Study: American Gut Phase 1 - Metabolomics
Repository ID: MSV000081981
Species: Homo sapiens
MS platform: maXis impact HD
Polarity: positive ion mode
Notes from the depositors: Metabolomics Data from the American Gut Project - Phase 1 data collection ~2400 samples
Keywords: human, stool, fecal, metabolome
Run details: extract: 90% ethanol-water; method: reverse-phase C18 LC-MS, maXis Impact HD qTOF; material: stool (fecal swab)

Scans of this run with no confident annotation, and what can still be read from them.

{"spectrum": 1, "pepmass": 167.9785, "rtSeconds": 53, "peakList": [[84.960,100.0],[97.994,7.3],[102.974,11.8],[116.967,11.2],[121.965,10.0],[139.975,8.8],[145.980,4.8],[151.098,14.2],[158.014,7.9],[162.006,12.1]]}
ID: Likely inorganic or metal-containing ion.

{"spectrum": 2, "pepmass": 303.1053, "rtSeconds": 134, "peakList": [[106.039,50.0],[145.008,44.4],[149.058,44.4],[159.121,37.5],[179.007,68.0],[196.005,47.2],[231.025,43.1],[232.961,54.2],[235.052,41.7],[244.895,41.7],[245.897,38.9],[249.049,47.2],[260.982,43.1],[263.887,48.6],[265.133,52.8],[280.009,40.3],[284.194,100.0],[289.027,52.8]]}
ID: Low-mass fragments fit 106.039 C5H4N3+. No formula scored well. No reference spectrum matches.

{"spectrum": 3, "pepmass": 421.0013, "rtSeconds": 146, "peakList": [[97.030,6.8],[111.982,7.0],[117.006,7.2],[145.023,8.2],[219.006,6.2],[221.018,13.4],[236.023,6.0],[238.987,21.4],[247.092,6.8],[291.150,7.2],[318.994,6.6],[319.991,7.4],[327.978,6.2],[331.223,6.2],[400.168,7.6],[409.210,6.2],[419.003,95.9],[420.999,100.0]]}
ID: No formula scored well. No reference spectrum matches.

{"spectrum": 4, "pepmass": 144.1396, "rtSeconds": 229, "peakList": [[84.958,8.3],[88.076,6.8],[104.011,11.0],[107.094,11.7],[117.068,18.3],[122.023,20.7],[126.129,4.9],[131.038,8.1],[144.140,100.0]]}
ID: Mass differences fit H2O to 126.129. Low-mass fragments fit 88.076 C4H10NO+. No formula scored well. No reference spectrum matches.

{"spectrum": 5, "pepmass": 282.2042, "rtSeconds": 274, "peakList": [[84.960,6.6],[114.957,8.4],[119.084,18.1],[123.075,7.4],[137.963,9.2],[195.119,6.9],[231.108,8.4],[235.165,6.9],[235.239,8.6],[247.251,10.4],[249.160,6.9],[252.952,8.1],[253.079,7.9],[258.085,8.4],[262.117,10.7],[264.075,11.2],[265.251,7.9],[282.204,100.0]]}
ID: Ion formula probably C14H29NNaO3+. Another ion of the same compound would help confirm this.

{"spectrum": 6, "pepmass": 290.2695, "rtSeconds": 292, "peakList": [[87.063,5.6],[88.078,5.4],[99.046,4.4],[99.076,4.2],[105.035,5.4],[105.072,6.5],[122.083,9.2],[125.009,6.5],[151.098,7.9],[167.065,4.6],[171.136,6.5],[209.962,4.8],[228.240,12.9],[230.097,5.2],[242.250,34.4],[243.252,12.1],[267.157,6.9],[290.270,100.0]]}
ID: Composition C16H36NO3+; not identified further. This scan alone may not settle the call.

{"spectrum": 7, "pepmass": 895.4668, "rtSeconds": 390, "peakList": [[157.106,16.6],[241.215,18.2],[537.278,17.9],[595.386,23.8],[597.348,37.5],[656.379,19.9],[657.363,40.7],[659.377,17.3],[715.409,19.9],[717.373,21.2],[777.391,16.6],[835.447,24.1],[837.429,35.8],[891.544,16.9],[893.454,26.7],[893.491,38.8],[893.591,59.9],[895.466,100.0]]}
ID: Mass differences fit C2H4O2 to 835.447. No formula scored well. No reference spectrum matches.

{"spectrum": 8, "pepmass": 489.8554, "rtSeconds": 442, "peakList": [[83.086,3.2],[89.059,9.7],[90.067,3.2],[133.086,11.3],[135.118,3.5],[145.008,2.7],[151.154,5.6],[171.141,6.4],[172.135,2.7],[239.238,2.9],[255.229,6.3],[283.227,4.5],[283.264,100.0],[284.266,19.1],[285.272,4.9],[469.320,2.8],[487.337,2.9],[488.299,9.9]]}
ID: Low-mass fragments fit 133.086 C6H13O3+, 89.059 C4H9O2+. No formula scored well. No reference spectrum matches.
